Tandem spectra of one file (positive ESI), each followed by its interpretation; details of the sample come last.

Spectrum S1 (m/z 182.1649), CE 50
{56.890, 25}
{62.960, 25}
{63.895, 31}
{111.092, 32} = C6H11N2+ (loss of C4H9N)
{139.123, 100} = C8H15N2+ (loss of C2H5N)
Interpretation: Likely formula C10H19N3 ([M+H]+, ion C10H20N3+). Retention 601 s.

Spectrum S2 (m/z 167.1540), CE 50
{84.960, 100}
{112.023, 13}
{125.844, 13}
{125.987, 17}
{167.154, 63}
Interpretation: Best ion formula, uncertain: C10H19N2+. Much of the strong signal is not assigned to this ion. The spectrum may be mixed. Retention 601 s.

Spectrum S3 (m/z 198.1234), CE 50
{60.081, 27} = C3H10N+ protonated trimethylamine
{68.049, 6} = C4H6N+
{95.060, 100} = C5H7N2+
{154.134, 25} = C8H16N3+ (loss of CO2)
{198.124, 7} = C9H16N3O2+ precursor
Interpretation: Likely Hercynine, C[N+](C)(C)C(Cc1cnc[nH]1)C(=O)[O-] (C9H15N3O2, [M+H]+). Likely class: Carboxylic acids and derivatives. Retention 601 s.
Ranked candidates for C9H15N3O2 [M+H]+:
- Hercynine, C[N+](C)(C)C(Cc1cnc[nH]1)C(=O)[O-], p=0.71
- other, p=0.29

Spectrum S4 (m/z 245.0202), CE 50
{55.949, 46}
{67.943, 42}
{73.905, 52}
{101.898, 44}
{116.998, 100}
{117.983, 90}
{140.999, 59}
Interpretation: Reads as inorganic or metal-containing ion. Retention 602 s.

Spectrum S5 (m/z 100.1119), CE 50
{55.054, 30} = C4H7+ (loss of C2H7N)
{63.023, 11}
{72.080, 13} = C4H10N+ (loss of C2H4)
{83.085, 23} = C6H11+ (loss of NH3)
{100.112, 100} = C6H14N+ precursor
Interpretation: Likely formula C6H13N ([M+H]+, ion C6H14N+). Likely class: Organonitrogen compounds. Retention 602 s.
Ranked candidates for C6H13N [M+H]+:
- Cyclohexylamine, NC1CCCCC1, p=0.12
- 2,2,3,3-tetramethylaziridine, CC1(C)NC1(C)C, p=0.04
- other, p=0.84

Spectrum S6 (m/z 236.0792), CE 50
{65.000, 4}
{80.932, 5}
{133.016, 5} = C5H6KN2+
{149.011, 100} = C5H6KN2O+ (loss of C4H9NO)
{162.043, 42} = C6H9KN3+ (loss of C3H6O2)
{177.067, 31}
{236.080, 45} = C9H15KN3O2+ precursor
Interpretation: [M+K]+ of C9H15N3O2; best candidate, uncertain: Hercynine, C[N+](C)(C)C(Cc1cnc[nH]1)C(=O)[O-]. Likely class: Carboxylic acids and derivatives. Another ion of the same compound would help confirm this. Retention 602 s.

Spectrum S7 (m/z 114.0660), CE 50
{43.018, 7} = C2H3O+ (loss of C2H5N3)
{44.049, 100} = C2H6N+ (loss of C2H2N2O)
{58.065, 3}
{71.952, 3}
{72.044, 4}
{72.081, 17}
{86.060, 4}
{86.071, 10} = C3H8N3+ (loss of CO)
{114.066, 99} = C4H8N3O+ precursor
Interpretation: Likely Creatinine, CN1CC(=O)NC1=N (C4H7N3O, [M+H]+). Likely class: Carboxylic acids and derivatives. Retention 602 s.
Ranked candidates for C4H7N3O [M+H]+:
- Creatinine, CN1CC(=O)NC1=N, p=0.87
- other, p=0.13

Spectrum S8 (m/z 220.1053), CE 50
{117.042, 17} = C5H6N2Na+
{133.037, 68} = C5H6N2NaO+ (loss of C4H9NO)
{138.102, 12} = C7H12N3+ (loss of C2H3NaO2)
{146.069, 100} = C6H9N3Na+ (loss of C3H6O2)
{161.092, 31}
{176.116, 12} = C8H15N3Na+ (loss of CO2)
{220.106, 25} = C9H15N3NaO2+ precursor
Interpretation: [M+Na]+ of C9H15N3O2; best candidate, uncertain: Hercynine, C[N+](C)(C)C(Cc1cnc[nH]1)C(=O)[O-]. Likely class: Carboxylic acids and derivatives. Retention 603 s.
Ranked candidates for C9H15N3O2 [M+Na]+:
- Hercynine, C[N+](C)(C)C(Cc1cnc[nH]1)C(=O)[O-], p=0.58
- other, p=0.42

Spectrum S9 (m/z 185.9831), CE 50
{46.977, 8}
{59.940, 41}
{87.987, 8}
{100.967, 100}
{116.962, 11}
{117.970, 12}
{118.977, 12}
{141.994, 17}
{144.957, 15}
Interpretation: Reads as inorganic or metal-containing ion. Retention 603 s.

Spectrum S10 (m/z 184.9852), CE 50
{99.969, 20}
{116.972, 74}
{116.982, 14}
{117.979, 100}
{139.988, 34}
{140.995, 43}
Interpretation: Reads as inorganic or metal-containing ion. Retention 603 s.

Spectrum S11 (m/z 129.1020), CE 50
{84.044, 17} = C4H6NO+ (loss of C2H7N)
{112.100, 53}
{112.111, 8}
{129.102, 100} = C6H13N2O+ precursor
Interpretation: Likely formula C6H12N2O ([M+H]+, ion C6H13N2O+). Retention 604 s.

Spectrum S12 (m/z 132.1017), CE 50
{44.049, 19} = C2H6N+ (loss of C4H8O2)
{52.931, 4}
{69.070, 10} = C5H9+ (loss of CH5NO2)
{86.096, 100} = C5H12N+ (loss of CH2O2)
{88.076, 4}
{90.055, 12} = C3H8NO2+ (loss of C3H6)
{132.102, 6} = C6H14NO2+ precursor
Interpretation: Likely Leucine, CC(C)CC(N)C(=O)O or a close isomer (C6H13NO2, [M+H]+). Likely class: Carboxylic acids and derivatives. Retention 604 s.
Ranked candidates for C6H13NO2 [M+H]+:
- Leucine, CC(C)CC(N)C(=O)O, p=0.81
- other, p=0.19

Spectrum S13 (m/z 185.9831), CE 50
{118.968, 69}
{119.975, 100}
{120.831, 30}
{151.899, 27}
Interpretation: Reads as inorganic or metal-containing ion. Retention 604 s.

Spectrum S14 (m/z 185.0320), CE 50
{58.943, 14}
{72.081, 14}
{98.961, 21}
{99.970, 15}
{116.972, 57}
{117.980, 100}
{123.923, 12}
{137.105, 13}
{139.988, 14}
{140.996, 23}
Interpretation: Ion formula C5H10KN2O3+; adduct and structure open. Another ion of the same compound would help confirm this. Much of the strong signal is not assigned to this ion. The spectrum may be mixed. Retention 604 s.

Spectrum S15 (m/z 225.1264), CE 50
{58.065, 90} = C3H8N+
{105.021, 38}
{147.095, 36} = C6H15N2S+ (loss of C2H6O3)
{168.069, 100} = C5H14NO3S+ (loss of C3H7N)
{175.915, 35}
Interpretation: Likely formula C8H20N2O3S ([M+H]+, ion C8H21N2O3S+). Retention 604 s.

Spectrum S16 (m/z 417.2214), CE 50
{133.037, 37} = C5H6N2NaO+
{146.069, 74} = C6H9N3Na+
{164.102, 26} = C5H14N3O3+
{187.080, 29} = C4H12N4NaO3+
{215.140, 28}
{220.106, 100} = C9H15N3NaO2+
{286.121, 25}
Interpretation: Best ion formula, uncertain: C18H30N6NaO4+. Retention 604 s.

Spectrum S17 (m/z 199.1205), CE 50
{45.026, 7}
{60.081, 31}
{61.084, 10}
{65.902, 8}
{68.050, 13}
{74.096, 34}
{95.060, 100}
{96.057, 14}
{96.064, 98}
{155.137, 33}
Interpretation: Unknown. The spectrum may be mixed. Retention 604 s.

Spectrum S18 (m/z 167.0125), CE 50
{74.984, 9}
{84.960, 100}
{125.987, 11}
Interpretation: Reads as inorganic or metal-containing ion. This scan alone may not settle the call. Retention 605 s.

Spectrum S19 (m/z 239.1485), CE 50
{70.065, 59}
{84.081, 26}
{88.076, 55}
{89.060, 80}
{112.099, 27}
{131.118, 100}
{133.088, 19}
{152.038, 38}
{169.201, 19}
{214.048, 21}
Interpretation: Not annotated. The spectrum may be mixed. Retention 605 s.

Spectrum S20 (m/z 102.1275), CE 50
{45.906, 5}
{46.065, 8} = C2H8N+ (loss of C4H8)
{58.065, 6} = C3H8N+ (loss of C3H8)
{74.096, 14} = C4H12N+ (loss of C2H4)
{102.128, 100} = C6H16N+ precursor
Interpretation: Likely Triethylamine, CCN(CC)CC (C6H15N, [M+H]+). Likely class: Organonitrogen compounds. Retention 606 s.
Ranked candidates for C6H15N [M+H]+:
- Triethylamine, CCN(CC)CC, p=0.70
- other, p=0.30

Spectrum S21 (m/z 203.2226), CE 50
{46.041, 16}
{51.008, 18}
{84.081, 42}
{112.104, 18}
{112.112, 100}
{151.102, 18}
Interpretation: [M+H]+ of C10H26N4; best candidate, uncertain: Spermine, NCCCNCCCCNCCCN. Much of the strong signal is not assigned to this ion. Retention 606 s.

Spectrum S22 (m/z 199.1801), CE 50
{60.081, 34} = C3H10N+
{61.084, 16}
{69.053, 11}
{74.096, 42} = C4H12N+
{95.060, 77} = C5H7N2+
{96.057, 14}
{96.064, 100}
{100.076, 13} = C5H10NO+ (loss of C6H13N)
{112.952, 10}
{155.137, 29}
Interpretation: Best ion formula, uncertain: C11H23N2O+. The spectrum may be mixed. Retention 606 s.

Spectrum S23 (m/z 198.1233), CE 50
{60.081, 27} = C3H10N+ protonated trimethylamine
{68.049, 8} = C4H6N+
{95.060, 100} = C5H7N2+
{154.134, 22} = C8H16N3+ (loss of CO2)
{198.124, 5} = C9H16N3O2+ precursor
Interpretation: Likely Hercynine, C[N+](C)(C)C(Cc1cnc[nH]1)C(=O)[O-] (C9H15N3O2, [M+H]+). Likely class: Carboxylic acids and derivatives. Retention 606 s.
Ranked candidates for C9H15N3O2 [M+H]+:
- Hercynine, C[N+](C)(C)C(Cc1cnc[nH]1)C(=O)[O-], p=0.71
- other, p=0.29

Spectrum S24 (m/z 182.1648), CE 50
{94.068, 24}
{97.076, 33} = C5H9N2+ (loss of C5H11N)
{139.123, 100} = C8H15N2+ (loss of C2H5N)
{173.202, 22}
Interpretation: Likely formula C10H19N3 ([M+H]+, ion C10H20N3+). Retention 606 s.

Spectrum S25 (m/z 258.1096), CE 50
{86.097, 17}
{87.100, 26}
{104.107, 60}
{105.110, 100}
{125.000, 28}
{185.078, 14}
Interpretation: Ion formula C8H21NO6P+; adduct and structure open. Much of the strong signal is not assigned to this ion. Retention 606 s.

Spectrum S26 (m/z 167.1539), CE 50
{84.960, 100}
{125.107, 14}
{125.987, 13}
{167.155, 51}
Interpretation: Best ion formula, uncertain: C10H19N2+. This scan alone may not settle the call. Much of the strong signal is not assigned to this ion. The spectrum may be mixed. Retention 606 s.

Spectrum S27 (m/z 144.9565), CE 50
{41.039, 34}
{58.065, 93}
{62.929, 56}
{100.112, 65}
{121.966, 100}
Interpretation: Reads as inorganic or metal-containing ion. The spectrum may be mixed. Retention 606 s.

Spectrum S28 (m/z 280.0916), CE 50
{57.892, 33}
{58.065, 76} = C3H8N+
{65.028, 27}
{70.065, 38} = C4H8N+
{104.107, 55} = C5H14NO+
{112.047, 25}
{206.150, 32}
{221.019, 100} = C5H11NaO6P+ (loss of C3H9N)
Interpretation: [M+Na]+ of C8H20NO6P; best candidate, uncertain: Glycero-3-phosphocholine, C[N+](C)(C)CCOP(=O)([O-])OCC(O)CO. The spectrum may be mixed. Retention 607 s.
Ranked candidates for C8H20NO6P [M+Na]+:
- Glycero-3-phosphocholine, C[N+](C)(C)CCOP(=O)([O-])OCC(O)CO, p=0.69
- beta-glycerylphosphocholine, C[N+](C)(C)CCOP(=O)([O-])OC(CO)CO, p=0.13
- other, p=0.18

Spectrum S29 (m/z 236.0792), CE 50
{149.011, 100} = C5H6KN2O+ (loss of C4H9NO)
{162.043, 37} = C6H9KN3+ (loss of C3H6O2)
{177.067, 35}
{236.080, 43} = C9H15KN3O2+ precursor
Interpretation: [M+K]+ of C9H15N3O2; best candidate, uncertain: Hercynine, C[N+](C)(C)C(Cc1cnc[nH]1)C(=O)[O-]. Likely class: Carboxylic acids and derivatives. Another ion of the same compound would help confirm this. Retention 607 s.

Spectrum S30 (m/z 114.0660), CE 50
{43.018, 6} = C2H3O+ (loss of C2H5N3)
{43.029, 4}
{44.049, 96} = C2H6N+ (loss of C2H2N2O)
{55.054, 5}
{58.065, 4} = C3H8N+ (loss of CN2O)
{72.081, 16}
{86.060, 5}
{86.071, 8} = C3H8N3+ (loss of CO)
{114.066, 100} = C4H8N3O+ precursor
Interpretation: Likely Creatinine, CN1CC(=O)NC1=N (C4H7N3O, [M+H]+). Retention 607 s.
Ranked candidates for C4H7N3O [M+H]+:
- Creatinine, CN1CC(=O)NC1=N, p=0.87
- other, p=0.13

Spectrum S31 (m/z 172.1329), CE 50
{46.065, 73} = C2H8N+
{67.054, 87} = C5H7+
{109.101, 100} = C8H13+ (loss of CH5NO2)
{114.927, 73}
Interpretation: Likely formula C9H17NO2 ([M+H]+, ion C9H18NO2+). Retention 607 s.
Ranked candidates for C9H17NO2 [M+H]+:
- 1-Amino-4-ethylcyclohexanecarboxylic acid, CCC1CCC(N)(C(=O)O)CC1, p=0.29
- gabapentin, NCC1(CC(=O)O)CCCCC1, p=0.03
- other, p=0.68

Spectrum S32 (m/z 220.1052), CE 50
{117.042, 16} = C5H6N2Na+
{133.037, 67} = C5H6N2NaO+ (loss of C4H9NO)
{138.103, 9} = C7H12N3+ (loss of C2H3NaO2)
{146.069, 100} = C6H9N3Na+ (loss of C3H6O2)
{161.092, 31}
{176.115, 8} = C8H15N3Na+ (loss of CO2)
{220.105, 20} = C9H15N3NaO2+ precursor
Interpretation: [M+Na]+ of C9H15N3O2; best candidate, uncertain: Hercynine, C[N+](C)(C)C(Cc1cnc[nH]1)C(=O)[O-]. Likely class: Carboxylic acids and derivatives. Retention 608 s.
Ranked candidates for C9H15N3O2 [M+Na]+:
- Hercynine, C[N+](C)(C)C(Cc1cnc[nH]1)C(=O)[O-], p=0.58
- other, p=0.42

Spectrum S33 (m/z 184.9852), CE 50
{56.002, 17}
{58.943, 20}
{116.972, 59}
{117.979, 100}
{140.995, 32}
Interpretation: Reads as inorganic or metal-containing ion. Retention 608 s.

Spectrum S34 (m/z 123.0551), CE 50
{76.094, 15}
{80.050, 19} = C5H6N+ (loss of HNCO)
{123.055, 100} = C6H7N2O+ precursor
Interpretation: Likely formula C6H6N2O ([M+H]+, ion C6H7N2O+). This scan alone may not settle the call. Retention 608 s.
Ranked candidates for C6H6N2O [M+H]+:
- Nicotinamide, NC(=O)c1cccnc1, p=0.37
- Isonicotinamide, NC(=O)c1ccncc1, p=0.11
- 4H-pyrrolo[1,2-e][1,2,5]oxadiazine, C1=NOc2cccn2C1, p=0.09
- other, p=0.43

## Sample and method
Organism: Homo sapiens (uninfected)
Mass spectrometer: Thermo Orbitrap Exploris 240
Health: uninfected
Time: 8 h
Treatment: vehicle (DMSO)
Material: red blood cells
Run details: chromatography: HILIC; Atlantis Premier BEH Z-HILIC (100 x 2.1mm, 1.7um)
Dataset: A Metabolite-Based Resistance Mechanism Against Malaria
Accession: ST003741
